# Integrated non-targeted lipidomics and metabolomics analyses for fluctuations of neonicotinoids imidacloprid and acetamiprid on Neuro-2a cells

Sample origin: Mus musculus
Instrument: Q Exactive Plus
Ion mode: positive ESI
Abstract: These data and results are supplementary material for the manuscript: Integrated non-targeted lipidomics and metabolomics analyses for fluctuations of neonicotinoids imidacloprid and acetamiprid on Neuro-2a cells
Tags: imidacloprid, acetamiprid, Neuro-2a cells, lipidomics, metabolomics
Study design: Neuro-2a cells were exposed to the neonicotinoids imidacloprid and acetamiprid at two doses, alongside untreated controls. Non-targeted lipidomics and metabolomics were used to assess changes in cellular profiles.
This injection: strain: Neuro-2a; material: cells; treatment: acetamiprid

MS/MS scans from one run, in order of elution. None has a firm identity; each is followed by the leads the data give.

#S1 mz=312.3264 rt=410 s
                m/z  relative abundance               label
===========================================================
            57.0707                   3             C4H9+
            69.0708                   2             C5H9+
            71.0863                   2            C5H11+
            73.0291                   1
            74.0972                   3           C4H12N+
            81.0705                   1             C6H9+
            83.0861                   2            C6H11+
            85.1017                   1            C6H13+
            89.0604                   1
            95.0861                   2            C7H11+
            96.9223                   1
            97.1017                   2            C7H13+
           109.1016                   2            C8H13+
           111.1172                   1            C8H15+
           117.9798                   1
           135.1169                   1           C10H15+
           161.9697                   4
           179.9811                   1
           184.9859                   2
           268.2637                  11 C17H34NO+ loss of C3H8
           294.2793                   2
           312.3261                 100 C20H42NO+ (precursor)
Result: Best ion formula, uncertain: C20H42NO+. Confidence 0.69.

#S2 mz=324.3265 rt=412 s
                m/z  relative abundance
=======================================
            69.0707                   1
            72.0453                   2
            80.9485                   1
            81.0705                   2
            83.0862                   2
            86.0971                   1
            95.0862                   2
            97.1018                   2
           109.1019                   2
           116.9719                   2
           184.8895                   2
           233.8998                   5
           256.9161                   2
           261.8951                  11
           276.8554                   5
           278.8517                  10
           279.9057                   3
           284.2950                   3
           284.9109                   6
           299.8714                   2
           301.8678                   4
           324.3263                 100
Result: Small ions: 109.1019 C8H13+, 97.1018 C7H13+, 95.0862 C7H11+, 86.0971 C5H12N+, 83.0862 C6H11+, 81.0705 C6H9+, 72.0453 C3H6NO+, 69.0707 C5H9+.

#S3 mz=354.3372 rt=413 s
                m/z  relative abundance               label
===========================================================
            57.0708                   4
            71.0863                   5            C5H11+
            81.0707                   3
            83.0862                   2
            85.1019                   4
            88.0763                 100          C4H10NO+
            89.0796                   3
            91.0580                  10
            95.0861                   4            C7H11+
            97.1018                   3
           109.1017                   3
           114.0738                   5
           258.8639                   3
           276.8741                   7
           285.0101                   6
           303.0204                   2
           306.9056                   3
           308.9004                  44
           309.9005                   5
           326.9107                   8
           331.9161                   4
           354.3369                  30 C22H44NO2+ (precursor)
Result: Ion C22H44NO2+, likely [M+H]+ of C22H43NO2; structure open. Confidence 0.80.
